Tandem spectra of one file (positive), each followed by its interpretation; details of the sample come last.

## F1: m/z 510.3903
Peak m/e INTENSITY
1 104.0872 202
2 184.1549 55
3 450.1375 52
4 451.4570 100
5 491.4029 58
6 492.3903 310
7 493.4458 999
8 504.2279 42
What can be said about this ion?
Ion formula probably C26H57NO6P+. Some main peaks are unassigned, so the spectrum may be mixed. Elutes at 10.0 min.

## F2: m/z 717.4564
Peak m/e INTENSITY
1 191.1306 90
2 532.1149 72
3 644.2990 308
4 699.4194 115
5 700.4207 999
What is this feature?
Ion formula probably C42H61N4O6+. A better scan would help confirm this. Elutes at 10.5 min.

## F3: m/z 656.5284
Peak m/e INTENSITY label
1 97.1008 63 C7H13+
2 111.1166 58 C8H15+
3 117.0906 77 C6H13O2+
4 133.0856 999
5 177.1118 310
Identity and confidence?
Tentatively CCCCCCCCCCCCCCCCOCCOCCOCCOCCOCCOCCOCCOCCOCCO or a related isomer (C34H70O10, [M+NH4]+). Class: Organooxygen compounds. Elutes at 10.1 min.
Chance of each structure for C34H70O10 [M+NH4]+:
  CCCCCCCCCCCCCCCCOCCOCCOCCOCCOCCOCCOCCOCCOCCO, p=62%
  none of these, p=38%

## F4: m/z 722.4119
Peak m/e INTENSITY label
1 191.1428 19 C13H19O+
2 213.1248 158 C13H18NaO+
3 532.2777 452
4 722.4124 999 C42H57N3NaO6+ (precursor)
Which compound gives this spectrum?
[M+Na]+ of C42H57N3O6; best candidate, uncertain: Antioxidant TH-1790, Cc1cc(C(C)(C)C)c(O)c(C)c1Cn1c(=O)n(Cc2c(C)cc(C(C)(C)C)c(O)c2C)c(=O)n(Cc2c(C)cc(C(C)(C)C)c(O)c2C)c1=O. Class: Benzene and substituted derivatives. Elutes at 10.4 min.
Chance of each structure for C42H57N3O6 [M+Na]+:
  Antioxidant TH-1790, Cc1cc(C(C)(C)C)c(O)c(C)c1Cn1c(=O)n(Cc2c(C)cc(C(C)(C)C)c(O)c2C)c(=O)n(Cc2c(C)cc(C(C)(C)C)c(O)c2C)c1=O, p=57%
  CCc1cc(Cn2c(=O)n(Cc3cc(CC)c(O)c(C(C)(C)C)c3)c(=O)n(Cc3cc(CC)c(O)c(C(C)(C)C)c3)c2=O)cc(C(C)(C)C)c1O, p=4%
  CC(C)c1cc(Cn2c(=O)n(Cc3cc(C(C)C)c(O)c(C(C)C)c3)c(=O)n(Cc3cc(C(C)C)c(O)c(C(C)C)c3)c2=O)cc(C(C)C)c1O, p=4%
  none of these, p=35%

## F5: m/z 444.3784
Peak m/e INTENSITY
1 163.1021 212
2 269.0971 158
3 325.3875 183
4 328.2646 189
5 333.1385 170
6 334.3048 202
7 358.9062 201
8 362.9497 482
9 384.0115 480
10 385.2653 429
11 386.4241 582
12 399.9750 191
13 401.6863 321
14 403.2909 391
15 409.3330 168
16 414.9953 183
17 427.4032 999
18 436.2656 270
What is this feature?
Likely siloxane background ion. A better scan would help confirm this. Elutes at 10.2 min.

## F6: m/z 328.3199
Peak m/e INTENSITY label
1 95.0851 103 C7H11+
2 97.1007 57 C7H13+
3 109.1007 78 C8H13+
4 111.1164 41 C8H15+
5 123.1165 52 C9H15+
6 215.0699 69
7 267.2677 66 C18H35O+
8 310.3097 281 C20H40NO+
9 311.2937 955 C20H39O2+
10 328.3203 999 C20H42NO2+ (precursor)
Which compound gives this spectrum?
Likely NAE 18:0, CCCCCCCCCCCCCCCCCC(=O)NCCO or a close isomer (C20H41NO2, [M+H]+). Class: Organonitrogen compounds. Elutes at 10.7 min.
Chance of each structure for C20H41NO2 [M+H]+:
  NAE 18:0, CCCCCCCCCCCCCCCCCC(=O)NCCO, p=70%
  none of these, p=30%

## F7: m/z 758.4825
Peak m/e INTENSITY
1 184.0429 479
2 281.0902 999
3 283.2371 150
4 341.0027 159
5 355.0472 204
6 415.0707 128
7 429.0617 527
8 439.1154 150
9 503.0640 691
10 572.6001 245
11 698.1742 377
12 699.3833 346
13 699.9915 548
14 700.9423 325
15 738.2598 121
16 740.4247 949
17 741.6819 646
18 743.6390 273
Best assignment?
Ion formula probably C44H64N5O6+. Another ion of the same compound would help confirm this. Elutes at 10.5 min.

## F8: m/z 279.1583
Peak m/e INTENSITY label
1 149.0230 999 C8H5O3+
Which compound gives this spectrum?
Tentatively Dibutyl phthalate, CCCCOC(=O)c1ccccc1C(=O)OCCCC or a related isomer (C16H22O4, [M+H]+). Class: Benzene and substituted derivatives. Elutes at 10.2 min.
Chance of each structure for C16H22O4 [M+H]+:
  Dibutyl phthalate, CCCCOC(=O)c1ccccc1C(=O)OCCCC, p=52%
  Diisobutyl phthalate, CC(C)COC(=O)c1ccccc1C(=O)OCC(C)C, p=7%
  MEHP, CCCCC(CC)COC(=O)c1ccccc1C(=O)O, p=5%
  none of these, p=36%

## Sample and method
Species: Homo sapiens
Instrument: LTQ Velos ETD
Study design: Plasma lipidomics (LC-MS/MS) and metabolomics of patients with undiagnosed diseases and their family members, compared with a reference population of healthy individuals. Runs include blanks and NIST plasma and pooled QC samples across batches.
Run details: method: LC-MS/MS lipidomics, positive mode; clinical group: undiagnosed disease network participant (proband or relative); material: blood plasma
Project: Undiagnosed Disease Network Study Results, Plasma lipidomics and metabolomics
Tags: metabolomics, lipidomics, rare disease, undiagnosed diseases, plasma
